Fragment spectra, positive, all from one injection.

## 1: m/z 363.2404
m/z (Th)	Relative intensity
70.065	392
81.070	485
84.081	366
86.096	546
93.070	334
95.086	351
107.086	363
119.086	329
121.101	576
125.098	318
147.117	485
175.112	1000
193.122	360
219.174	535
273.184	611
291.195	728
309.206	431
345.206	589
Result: Formula candidates: C19H31N4O3+ 0.63. The first would be C19H30N4O3 as [M+H]+. If C19H31N4O3+: main product ions: 309.206 C19H25N4+, 219.174 C15H23O+, 193.122 C12H17O2+, 175.112 C12H15O+, 147.117 C11H15+, 119.086 C9H11+, 107.086 C8H11+, 95.086 C7H11+, 93.070 C7H9+, 86.096 C5H12N+, 84.081 C5H10N+, 81.070 C6H9+, 70.065 C4H8N+. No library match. Retention 3.2 min.

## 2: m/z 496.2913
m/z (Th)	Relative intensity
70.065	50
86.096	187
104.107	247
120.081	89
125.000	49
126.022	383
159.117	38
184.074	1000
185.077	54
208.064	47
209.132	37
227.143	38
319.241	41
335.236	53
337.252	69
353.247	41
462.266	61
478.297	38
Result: Fragments with one fitting formula: 120.081 C8H10N+, 104.107 C5H14NO+, 86.096 C5H12N+. Possible markers: 104.107 (choline). Formula: undetermined. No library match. Retention 3.2 min.

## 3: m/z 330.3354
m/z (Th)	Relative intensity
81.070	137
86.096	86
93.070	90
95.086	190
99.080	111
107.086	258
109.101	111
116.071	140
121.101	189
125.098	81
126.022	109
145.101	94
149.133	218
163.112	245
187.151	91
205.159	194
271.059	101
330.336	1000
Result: Fragments with one fitting formula: 116.071 C5H10NO2+, 109.101 C8H13+, 107.086 C8H11+, 95.086 C7H11+, 93.070 C7H9+, 86.096 C5H12N+, 81.070 C6H9+. Possible markers: 86.096 (leucine or isoleucine immonium). Formula candidates: C20H44NO2+ 0.29. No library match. Retention 3.2 min.

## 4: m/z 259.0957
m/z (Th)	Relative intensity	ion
103.054	53	C8H7+
123.044	1000	C7H7O2+
124.049	86
131.049	241	C9H7O+
149.060	288	C9H9O2+
259.096	52	C15H15O4+ (precursor)
Result: Ion C15H15O4+, likely [M+H]+ of C15H14O4; structure open. Retention 3.3 min.

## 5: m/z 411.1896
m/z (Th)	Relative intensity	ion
70.065	36
72.081	60	C4H10N+
86.096	73	C5H12N+
89.107	39
145.029	205	C9H5O2+
147.044	360	C9H7O2+ coumaroyl acylium
148.048	36
177.055	1000	C10H9O3+ feruloyl acylium
178.058	131
218.117	60	C13H16NO2+ from *CCCCNC(=O)C=Cc1ccc(O)cc1
235.144	256	C13H19N2O2+ from *NCCCCNC(=O)C=Cc1ccc(O)cc1
236.147	43
265.154	200	C14H21N2O3+
266.158	36
Result: [M+H]+ of C23H26N2O5, probably COc1cc(C=CC(=O)NCCCCNC(=O)C=Cc2ccc(O)cc2)ccc1O. Likely class: Cinnamic acids and derivatives. Retention 3.2 min.
Candidates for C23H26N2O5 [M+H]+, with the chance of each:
- COc1cc(C=CC(=O)NCCCCNC(=O)C=Cc2ccc(O)cc2)ccc1O, p=71%
- Coumaroyl feruloylputrescine, COc1cc(C=CC(=O)N(CCCCN)C(=O)C=Cc2ccc(O)cc2)ccc1O, p=4%
- other, p=25%

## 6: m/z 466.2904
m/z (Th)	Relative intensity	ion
67.055	43	C5H7+
70.065	50	C4H8N+
81.070	53	C6H9+
84.081	45	C5H10N+
86.096	115	C5H12N+
93.070	49	C7H9+
95.060	58	C5H7N2+
95.085	47	C7H11+
109.101	42	C8H13+
110.071	458	C5H8N3+
112.087	56	C5H10N3+
116.071	40	C5H10NO2+
139.112	41	C9H15O+
156.077	274	C6H10N3O2+
420.286	231	C23H38N3O4+
421.288	76
422.302	57	C23H40N3O4+
466.292	1000	C24H40N3O6+ (precursor)
Result: Best ion formula, uncertain: C24H40N3O6+. Retention 3.3 min.

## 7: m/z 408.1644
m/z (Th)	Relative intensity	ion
70.065	107
72.081	62
81.070	45	C6H9+
84.081	70
86.096	160
116.071	69
119.087	32
120.081	74
136.076	35
170.060	77	C11H8NO+
271.096	64	C16H15O4+
281.080	91	C17H13O4+
313.106	545	C18H17O5+
314.109	135
355.118	1000	C20H19O6+
356.121	290
373.128	186	C20H21O7+
374.139	43
Result: Ion C20H26NO8+, likely [M+NH4]+ of C20H22O8; structure open. Retention 3.2 min.
Candidates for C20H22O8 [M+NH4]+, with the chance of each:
- COc1cc(CCC(=O)O)cc(-c2cc(CCC(=O)O)cc(OC)c2O)c1O, p=43%
- COc1ccc(-c2c(C(=O)O)cc(OC)c(OC)c2OC)c(CCC(=O)O)c1, p=5%
- other, p=52%

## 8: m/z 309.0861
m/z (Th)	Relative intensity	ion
206.084	49
263.081	1000	C16H11N2O2+
264.084	221
281.091	463	C16H13N2O3+
282.095	105
309.086	963	C17H13N2O4+ (precursor)
Result: [M+H]+ of C17H12N2O4, probably Flazin, O=C(O)c1cc2c([nH]c3ccccc32)c(-c2ccc(CO)o2)n1. Retention 3.3 min.
Candidates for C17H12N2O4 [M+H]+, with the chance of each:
- Flazin, O=C(O)c1cc2c([nH]c3ccccc32)c(-c2ccc(CO)o2)n1, p=75%
- other, p=25%

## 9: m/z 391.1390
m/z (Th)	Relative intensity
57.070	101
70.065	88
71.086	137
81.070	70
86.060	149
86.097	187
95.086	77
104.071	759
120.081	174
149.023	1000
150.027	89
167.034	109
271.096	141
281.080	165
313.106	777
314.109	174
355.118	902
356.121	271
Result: Precursor loses 2 H2O to 355.118. Fragments with one fitting formula: 120.081 C8H10N+, 104.071 C4H10NO2+, 95.086 C7H11+, 86.097 C5H12N+, 86.060 C4H8NO+, 81.070 C6H9+, 71.086 C5H11+, 70.065 C4H8N+, 57.070 C4H9+. Possible markers: 120.081 (phenylalanine immonium), 86.097 (leucine or isoleucine immonium). Formula: undetermined. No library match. Retention 3.1 min.

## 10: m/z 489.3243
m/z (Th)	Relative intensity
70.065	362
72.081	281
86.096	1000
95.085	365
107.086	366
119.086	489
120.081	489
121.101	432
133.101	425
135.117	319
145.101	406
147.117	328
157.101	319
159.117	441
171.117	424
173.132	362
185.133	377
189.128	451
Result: Fragments with one fitting formula: 173.132 C13H17+, 171.117 C13H15+, 159.117 C12H15+, 157.101 C12H13+, 147.117 C11H15+, 145.101 C11H13+, 135.117 C10H15+, 133.101 C10H13+, 120.081 C8H10N+, 119.086 C9H11+, 107.086 C8H11+, 95.085 C7H11+, 86.096 C5H12N+, 72.081 C4H10N+, 70.065 C4H8N+. Possible markers: 120.081 (phenylalanine immonium), 86.096 (leucine or isoleucine immonium), 70.065 (proline immonium). Formula: undetermined. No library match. Retention 3.2 min.

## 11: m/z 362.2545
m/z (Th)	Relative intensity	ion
57.070	281	C4H9+
67.055	180	C5H7+
81.070	285	C6H9+
84.081	167
85.065	193	C5H9O+
86.097	292
93.071	203	C7H9+
95.086	241	C7H11+
97.065	190	C6H9O+
107.049	176	C7H7O+
107.086	199	C8H11+
123.080	153	C8H11O+
139.114	158
149.074	261
156.102	1000	C8H14NO2+
233.132	695
291.195	499	C18H27O3+
345.191	350
Result: The ion is C18H36NO6+. This scan alone may not settle the call. Retention 3.2 min.

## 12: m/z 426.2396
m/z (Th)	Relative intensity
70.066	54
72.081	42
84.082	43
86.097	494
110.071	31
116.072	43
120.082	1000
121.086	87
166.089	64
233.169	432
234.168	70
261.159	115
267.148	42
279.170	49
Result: The ion is C24H32N3O4+. Some main peaks are unassigned, so the spectrum may be mixed. Retention 3.1 min.

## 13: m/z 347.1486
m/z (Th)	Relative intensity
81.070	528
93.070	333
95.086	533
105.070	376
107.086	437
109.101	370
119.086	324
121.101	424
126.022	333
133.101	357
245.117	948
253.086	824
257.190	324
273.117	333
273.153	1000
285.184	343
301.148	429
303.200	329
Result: Fragments with one fitting formula: 133.101 C10H13+, 119.086 C9H11+, 109.101 C8H13+, 107.086 C8H11+, 105.070 C8H9+, 95.086 C7H11+, 93.070 C7H9+, 81.070 C6H9+. Formula: undetermined. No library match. Retention 3.4 min.

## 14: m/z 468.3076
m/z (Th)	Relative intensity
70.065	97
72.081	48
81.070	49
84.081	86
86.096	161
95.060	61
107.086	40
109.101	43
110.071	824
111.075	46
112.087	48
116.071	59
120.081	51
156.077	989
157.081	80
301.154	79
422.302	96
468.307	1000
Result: Formula candidates: C24H42N3O6+ 0.73. The first would be C24H41N3O6 as [M+H]+. If C24H42N3O6+: peaks explained: 422.302 C23H40N3O4+, 156.077 C6H10N3O2+, 120.081 C8H10N+, 116.071 C5H10NO2+, 112.087 C5H10N3+, 110.071 C5H8N3+, 109.101 C8H13+, 107.086 C8H11+, 95.060 C5H7N2+, 86.096 C5H12N+, 84.081 C5H10N+, 81.070 C6H9+, 72.081 C4H10N+, 70.065 C4H8N+. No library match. Retention 3.2 min.

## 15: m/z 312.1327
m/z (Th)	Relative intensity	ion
67.055	80	C5H7+
81.070	153	C6H9+
84.081	234	C5H10N+
86.097	75	C5H12N+
93.070	71	C7H9+
95.086	137	C7H11+
105.070	92	C8H9+
107.086	104	C8H11+
120.081	115	C8H10N+
121.101	106
146.060	81	C9H8NO+
156.081	319	C11H10N+
188.071	227	C11H10NO2+
211.112	144	C15H15O+
267.174	491
295.107	798	C17H15N2O3+
296.110	173
312.133	1000	C17H18N3O3+ (precursor)
Result: Best ion formula, uncertain: C17H18N3O3+. Retention 3.3 min.

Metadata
Organism or sample type: Mus musculus
MS platform: Q-Exactive
Preparation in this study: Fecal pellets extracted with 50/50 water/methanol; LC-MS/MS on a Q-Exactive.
Run details: setting: On counter; dose: 8 weeks; time: collection 1; material: feces; medium: high-fat diet; treatment: room air control; cage: 4; extract: 50/50 water/methanol; latitude and longitude as deposited: 32.84 N, 117.26 W; genotype: LDLR knockout
Dataset: Mouse Fecal Metabolites
Tags: Mouse, Fecal, Feces
Accession: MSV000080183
